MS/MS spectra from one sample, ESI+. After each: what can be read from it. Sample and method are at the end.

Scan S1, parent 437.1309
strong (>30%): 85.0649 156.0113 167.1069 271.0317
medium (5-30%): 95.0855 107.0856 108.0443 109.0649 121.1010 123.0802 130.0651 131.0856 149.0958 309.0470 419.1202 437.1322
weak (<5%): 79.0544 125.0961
Neutral losses: H2O to 419.1202. Small ions: 131.0856 C10H11+, 130.0651 C9H8N+, 121.1010 C9H13+, 107.0856 C8H11+, 95.0855 C7H11+. Tentative formulas, best first: C19H25N4O4S2+, score 0.20. Retention 8.2 min.

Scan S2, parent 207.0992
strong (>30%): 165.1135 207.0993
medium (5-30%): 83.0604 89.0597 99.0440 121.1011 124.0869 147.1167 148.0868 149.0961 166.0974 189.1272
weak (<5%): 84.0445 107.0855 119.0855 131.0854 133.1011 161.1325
The ion is C10H16NaO3+. This ion alone may not settle the call. Retention 8.2 min.

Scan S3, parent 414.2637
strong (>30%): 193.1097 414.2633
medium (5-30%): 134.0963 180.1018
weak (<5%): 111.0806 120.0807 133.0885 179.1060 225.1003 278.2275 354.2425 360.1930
Tentative composition C25H36NO4+. Retention 8.3 min.
Annotated peaks: m/z 120.0807 C8H10N+ | m/z 134.0963 C9H12N+ | m/z 180.1018 C10H14NO2+ | m/z 193.1097 C11H15NO2+• | m/z 414.2633 C25H36NO4+ precursor
Ranked candidates for C25H35NO4 [M+H]+: 0.20 COc1ccccc1OCCCCCCCCOC(=O)Cc1ccc(N(C)C)cc1 | 0.09 COc1cccc(OCCCCCCCCOC(=O)Cc2ccc(N(C)C)cc2)c1 | 0.71 not listed
